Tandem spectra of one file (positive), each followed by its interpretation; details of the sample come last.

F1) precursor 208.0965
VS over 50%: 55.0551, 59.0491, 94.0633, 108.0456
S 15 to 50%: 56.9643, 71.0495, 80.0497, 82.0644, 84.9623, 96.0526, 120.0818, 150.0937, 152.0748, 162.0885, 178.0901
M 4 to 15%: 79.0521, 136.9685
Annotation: C11H14NO3+; most likely C11H13NO3 as [M+H]+. No structure assigned. Elutes at 3.0 min.

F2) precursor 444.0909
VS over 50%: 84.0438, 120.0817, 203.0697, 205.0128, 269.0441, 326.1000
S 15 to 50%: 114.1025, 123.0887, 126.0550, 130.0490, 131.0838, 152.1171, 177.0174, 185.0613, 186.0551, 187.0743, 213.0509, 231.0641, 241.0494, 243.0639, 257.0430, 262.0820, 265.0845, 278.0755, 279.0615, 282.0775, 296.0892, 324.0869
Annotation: Tentative composition C21H18NO10+. Elutes at 3.0 min.
Peaks:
m/z 84.0438 C4H6NO+
m/z 126.0550 C6H8NO2+
m/z 130.0490 C5H8NO3+
m/z 177.0174 C9H5O4+
m/z 186.0551 C11H8NO2+
m/z 187.0743 C12H11O2+
m/z 203.0697 C12H11O3+
m/z 231.0641 C13H11O4+
m/z 241.0494 C14H9O4+
m/z 243.0639 C14H11O4+
m/z 257.0430 C14H9O5+
m/z 262.0820 C14H14O5+•
m/z 265.0845 C17H13O3+
m/z 269.0441 C15H9O5+
m/z 296.0892 C17H14NO4+
m/z 324.0869 C18H14NO5+
m/z 326.1000 C18H16NO5+

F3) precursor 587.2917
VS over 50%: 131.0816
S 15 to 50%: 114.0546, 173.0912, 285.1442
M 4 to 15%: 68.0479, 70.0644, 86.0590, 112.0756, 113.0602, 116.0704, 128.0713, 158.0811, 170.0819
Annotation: Composition C26H43N4O11+; not identified further. A better scan would help confirm this. Elutes at 3.0 min.
Peaks:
m/z 70.0644 C4H8N+
m/z 86.0590 C4H8NO+
m/z 112.0756 C6H10NO+
m/z 113.0602 C6H9O2+
m/z 114.0546 C5H8NO2+
m/z 116.0704 C5H10NO2+
m/z 128.0713 C6H10NO2+
m/z 131.0816 C5H11N2O2+
m/z 158.0811 C7H12NO3+
m/z 170.0819 C8H12NO3+
m/z 173.0912 C7H13N2O3+
m/z 285.1442 C13H21N2O5+

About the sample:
Species: Penicillium atrosanguineum
Acquired on: 6545 Q-TOF LC/MS
Preparation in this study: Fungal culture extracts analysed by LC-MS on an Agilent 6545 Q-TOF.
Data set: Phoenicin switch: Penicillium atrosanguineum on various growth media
